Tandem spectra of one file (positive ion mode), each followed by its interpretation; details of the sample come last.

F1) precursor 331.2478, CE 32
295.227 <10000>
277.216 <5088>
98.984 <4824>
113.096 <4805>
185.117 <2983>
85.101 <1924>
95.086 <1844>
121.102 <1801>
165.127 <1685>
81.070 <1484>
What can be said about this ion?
Neutral losses: 2 H2O to 295.227, 3 H2O to 277.216. Fragment formulas: 295.227 C18H31O3+, 277.216 C18H29O2+, 185.117 C10H17O3+, 113.096 C7H13O+. C18H35O5+; most likely C18H34O5 as [M+H]+. No structure assigned. (p = 0.88) The spectrum may be mixed. RT 759 s.

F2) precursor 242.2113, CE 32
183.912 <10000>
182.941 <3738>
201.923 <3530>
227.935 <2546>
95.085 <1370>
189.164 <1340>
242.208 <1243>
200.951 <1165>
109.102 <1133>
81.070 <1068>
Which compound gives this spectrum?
Ion formula probably C14H28NO2+. This ion alone may not settle the call. Much of the strong signal is not assigned to this ion. The spectrum may be mixed. RT 759 s.

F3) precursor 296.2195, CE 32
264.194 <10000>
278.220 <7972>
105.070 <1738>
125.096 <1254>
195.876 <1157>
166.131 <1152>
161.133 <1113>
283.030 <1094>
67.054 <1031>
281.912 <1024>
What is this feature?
Reads as inorganic or metal-containing ion. This scan alone may not settle the call. (p = 0.78). RT 760 s.

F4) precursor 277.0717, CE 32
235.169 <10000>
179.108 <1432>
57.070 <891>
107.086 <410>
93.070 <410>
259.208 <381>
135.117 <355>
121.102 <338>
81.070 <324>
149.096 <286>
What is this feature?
Reads as inorganic or metal-containing ion. This scan alone may not settle the call. (p = 0.78) The spectrum may be mixed. RT 760 s.

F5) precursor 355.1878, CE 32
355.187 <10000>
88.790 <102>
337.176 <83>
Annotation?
Ion formula C20H28NaO4+; adduct and structure open. This ion alone may not settle the call. RT 760 s.

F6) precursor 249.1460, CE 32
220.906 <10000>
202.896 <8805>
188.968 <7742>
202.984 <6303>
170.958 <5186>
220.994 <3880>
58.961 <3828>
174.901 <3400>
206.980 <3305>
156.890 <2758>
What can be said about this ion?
Reads as inorganic or metal-containing ion. (p = 0.80). RT 761 s.

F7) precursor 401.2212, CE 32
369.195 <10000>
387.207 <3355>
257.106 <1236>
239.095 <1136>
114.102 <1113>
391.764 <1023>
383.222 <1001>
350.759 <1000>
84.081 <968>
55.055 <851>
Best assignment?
Neutral losses: CH4O to 369.195. Fragments with one fitting formula: 114.102 C5H12N3+, 84.081 C5H10N+, 55.055 C4H7+. No confident formula. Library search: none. The spectrum may be mixed. RT 762 s.

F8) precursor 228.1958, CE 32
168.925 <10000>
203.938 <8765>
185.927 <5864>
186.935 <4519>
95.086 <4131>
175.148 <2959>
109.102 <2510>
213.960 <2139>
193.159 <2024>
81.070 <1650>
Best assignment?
Ion formula probably C13H26NO2+. The call may need more than this one scan. Much of the strong signal is not assigned to this ion. The spectrum may be mixed. RT 763 s.

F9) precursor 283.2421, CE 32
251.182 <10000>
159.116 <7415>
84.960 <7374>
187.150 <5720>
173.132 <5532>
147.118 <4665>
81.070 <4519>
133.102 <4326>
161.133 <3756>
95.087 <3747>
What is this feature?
Fragments with one fitting formula: 173.132 C13H17+, 81.070 C6H9+. No confident formula. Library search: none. RT 763 s.

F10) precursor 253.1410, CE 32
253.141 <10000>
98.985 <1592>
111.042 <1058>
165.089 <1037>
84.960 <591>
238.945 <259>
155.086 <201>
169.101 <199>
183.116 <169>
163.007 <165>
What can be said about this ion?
Tentative formulas, best first: C12H22NaO4+ 0.18. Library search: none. RT 764 s.

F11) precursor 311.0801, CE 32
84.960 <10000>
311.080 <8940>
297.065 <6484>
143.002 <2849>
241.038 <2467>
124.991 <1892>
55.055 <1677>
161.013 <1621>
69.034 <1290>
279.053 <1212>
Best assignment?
Neutral losses: CH4O to 279.053. Fragments with one fitting formula: 69.034 C4H5O+, 55.055 C4H7+. No confident formula. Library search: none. RT 764 s.

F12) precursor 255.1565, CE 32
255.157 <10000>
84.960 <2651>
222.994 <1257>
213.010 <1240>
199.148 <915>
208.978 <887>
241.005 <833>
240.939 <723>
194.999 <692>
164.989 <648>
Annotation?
No confident formula. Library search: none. RT 764 s.

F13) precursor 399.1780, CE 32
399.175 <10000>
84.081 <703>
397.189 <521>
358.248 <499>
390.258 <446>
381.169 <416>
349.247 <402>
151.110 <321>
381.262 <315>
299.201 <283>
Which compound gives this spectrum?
Fragments with one fitting formula: 84.081 C5H10N+. No confident formula. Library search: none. The spectrum may be mixed. RT 764 s.

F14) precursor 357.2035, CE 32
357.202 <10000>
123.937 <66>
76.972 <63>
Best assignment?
Ion formula probably C20H30NaO4+. This scan alone may not settle the call. RT 765 s.

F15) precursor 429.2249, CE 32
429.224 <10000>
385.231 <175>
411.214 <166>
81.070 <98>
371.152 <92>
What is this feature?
Neutral losses: H2O to 411.214. Peaks explained: 411.214 C23H32NaO5+, 81.070 C6H9+. Ion formula probably C23H34NaO6+. RT 765 s.

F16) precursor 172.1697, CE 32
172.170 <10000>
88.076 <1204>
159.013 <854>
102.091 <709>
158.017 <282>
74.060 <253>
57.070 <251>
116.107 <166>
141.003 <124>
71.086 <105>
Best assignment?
Neutral losses: C4H8 to 116.107. Assigned ions: 116.107 C6H14NO+, 102.091 C5H12NO+, 88.076 C4H10NO+, 74.060 C3H8NO+, 71.086 C5H11+, 57.070 C4H9+. [M+H]+ of C10H21NO; best candidate, uncertain: Decanamide, CCCCCCCCCC(N)=O. (p = 0.53). RT 767 s.
Candidates for C10H21NO [M+H]+, with the chance of each: 53% Decanamide, CCCCCCCCCC(N)=O | 47% something else

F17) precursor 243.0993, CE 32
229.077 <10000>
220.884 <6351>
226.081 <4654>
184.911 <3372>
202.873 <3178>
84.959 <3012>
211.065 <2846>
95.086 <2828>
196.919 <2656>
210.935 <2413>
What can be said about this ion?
Ion formula C13H16NaO3+; adduct and structure open. This ion alone may not settle the call. Much of the strong signal is not assigned to this ion. RT 767 s.

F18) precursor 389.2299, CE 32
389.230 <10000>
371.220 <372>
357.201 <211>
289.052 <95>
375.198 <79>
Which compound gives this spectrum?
Neutral losses: H2O to 371.220. Ion formula C21H34NaO5+; adduct and structure open. RT 768 s.

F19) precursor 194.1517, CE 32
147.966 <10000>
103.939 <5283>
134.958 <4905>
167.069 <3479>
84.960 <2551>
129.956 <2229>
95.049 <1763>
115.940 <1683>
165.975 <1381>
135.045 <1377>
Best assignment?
Ion formula C10H21NNaO+; adduct and structure open. This ion alone may not settle the call. Much of the strong signal is not assigned to this ion. RT 768 s.

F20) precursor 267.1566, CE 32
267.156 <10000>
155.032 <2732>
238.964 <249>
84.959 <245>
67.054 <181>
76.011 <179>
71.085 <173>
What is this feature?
Assigned ions: 155.032 C5H8NaO4+, 67.054 C5H7+. Ion formula probably C13H24NaO4+. (p = 0.51). RT 768 s.
Candidates for C13H24O4 [M+Na]+, with the chance of each: 20% 1-O-methyl 4-O-octyl butanedioate, CCCCCCCCOC(=O)CCC(=O)OC | 3% octan-2-yl 2-acetyloxypropanoate, CCCCCCC(C)OC(=O)C(C)OC(C)=O | 77% something else

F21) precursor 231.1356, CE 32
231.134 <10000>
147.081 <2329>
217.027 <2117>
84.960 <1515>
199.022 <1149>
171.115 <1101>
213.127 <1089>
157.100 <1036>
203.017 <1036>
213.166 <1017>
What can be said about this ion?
Neutral losses: C2H4O2 to 171.115. Ion formula probably C13H20NaO2+. This ion alone may not settle the call. RT 769 s.

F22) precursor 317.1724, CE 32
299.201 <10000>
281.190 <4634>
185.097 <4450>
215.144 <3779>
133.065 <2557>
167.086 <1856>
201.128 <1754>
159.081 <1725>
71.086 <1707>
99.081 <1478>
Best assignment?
Ion formula C17H26NaO4+; adduct and structure open. This ion alone may not settle the call. (p = 0.97) The spectrum may be mixed. RT 770 s.

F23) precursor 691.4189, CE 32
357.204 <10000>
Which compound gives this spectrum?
Ion formula probably C40H60NaO8+. This scan alone may not settle the call. (p = 0.84). RT 770 s.

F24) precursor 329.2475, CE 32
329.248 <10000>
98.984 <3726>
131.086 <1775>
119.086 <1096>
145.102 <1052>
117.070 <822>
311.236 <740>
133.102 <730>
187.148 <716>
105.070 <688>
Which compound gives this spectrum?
Neutral losses: H2O to 311.236. Fragments: 311.236 C22H31O+, 145.102 C11H13+, 133.102 C10H13+, 131.086 C10H11+, 119.086 C9H11+, 117.070 C9H9+. Ion formula C22H33O2+; adduct and structure open. (p = 1.00). RT 770 s.

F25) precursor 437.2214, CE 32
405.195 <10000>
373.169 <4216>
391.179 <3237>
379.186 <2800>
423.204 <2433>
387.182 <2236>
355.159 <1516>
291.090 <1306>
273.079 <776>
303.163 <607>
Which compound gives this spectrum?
Neutral losses: CH4O to 405.195, C2H6O to 391.179. No confident formula. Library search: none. RT 770 s.

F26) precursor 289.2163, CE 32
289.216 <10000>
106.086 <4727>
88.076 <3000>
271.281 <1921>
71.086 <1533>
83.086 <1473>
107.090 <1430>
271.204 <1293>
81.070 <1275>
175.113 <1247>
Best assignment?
Fragments with one fitting formula: 88.076 C4H10NO+, 83.086 C6H11+, 81.070 C6H9+, 71.086 C5H11+. No confident formula. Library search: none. The spectrum may be mixed. RT 770 s.

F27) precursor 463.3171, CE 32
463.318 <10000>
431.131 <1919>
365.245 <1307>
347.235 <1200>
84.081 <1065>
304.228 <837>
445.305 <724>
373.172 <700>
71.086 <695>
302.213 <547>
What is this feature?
Ion formula probably C26H43N2O5+. (p = 0.51). RT 770 s.

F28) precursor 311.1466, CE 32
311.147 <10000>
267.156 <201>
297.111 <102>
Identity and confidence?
Neutral losses: CO2 to 267.156. Ion formula probably C14H24NaO6+. This scan alone may not settle the call. (p = 0.75). RT 771 s.

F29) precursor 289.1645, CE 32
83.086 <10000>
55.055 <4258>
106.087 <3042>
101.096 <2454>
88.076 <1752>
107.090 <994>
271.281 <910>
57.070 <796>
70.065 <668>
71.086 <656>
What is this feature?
Peaks explained: 101.096 C6H13O+, 83.086 C6H11+, 71.086 C5H11+, 57.070 C4H9+, 55.055 C4H7+. Ion formula probably C14H25O6+. (p = 0.61) The spectrum may be mixed. RT 773 s.
Candidates, with the chance of each: 33% 1,3,10,12-tetraoxacyclooctadecane-2,11-dione, O=C1OCCCCCCOC(=O)OCCCCCCO1 as [M+H]+ | 4% 4-methyl-4-propan-2-yl-1,3-dioxolan-2-one, CC(C)C1(C)COC(=O)O1 as [2M+H]+ | 63% something else

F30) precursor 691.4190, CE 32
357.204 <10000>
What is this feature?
Ion formula probably C40H60NaO8+. (p = 0.85). RT 774 s.

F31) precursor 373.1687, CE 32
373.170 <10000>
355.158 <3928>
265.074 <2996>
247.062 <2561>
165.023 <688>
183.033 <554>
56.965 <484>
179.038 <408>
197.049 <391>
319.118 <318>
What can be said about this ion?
Probably not a sample metabolite as such: calcium adduct ion, CaC17H32NO3Cl+. (p = 0.68). RT 774 s.

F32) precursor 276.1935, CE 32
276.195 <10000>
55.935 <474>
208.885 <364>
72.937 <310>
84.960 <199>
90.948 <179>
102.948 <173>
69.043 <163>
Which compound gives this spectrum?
Ion formula probably C15H27NNaO2+. This ion alone may not settle the call. RT 774 s.

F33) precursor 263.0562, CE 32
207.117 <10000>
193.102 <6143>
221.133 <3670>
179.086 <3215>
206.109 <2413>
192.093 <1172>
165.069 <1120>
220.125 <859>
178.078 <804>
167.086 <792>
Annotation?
Reads as inorganic or metal-containing ion. This scan alone may not settle the call. (p = 0.78) The spectrum may be mixed. RT 775 s.

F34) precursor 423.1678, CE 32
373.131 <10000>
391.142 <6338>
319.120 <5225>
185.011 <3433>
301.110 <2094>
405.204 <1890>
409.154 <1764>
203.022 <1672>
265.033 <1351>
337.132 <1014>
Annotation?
Reads as metal adduct ion. (p = 0.56). RT 775 s.

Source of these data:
Sample origin: Homo sapiens
MS platform: Thermo Q Exactive HF-X Orbitrap
Preparation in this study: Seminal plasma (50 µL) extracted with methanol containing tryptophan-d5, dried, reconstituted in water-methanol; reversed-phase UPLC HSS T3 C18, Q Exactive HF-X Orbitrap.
Clinical group: low semen quality
Birth outcome: Live birth
Material: seminal plasma
Run details: seminal quality: LSQ; chromatography: Reversed phase; Acquity UPLC HSS T3 C18 (100 x 2.1mm, 1.8um)
Data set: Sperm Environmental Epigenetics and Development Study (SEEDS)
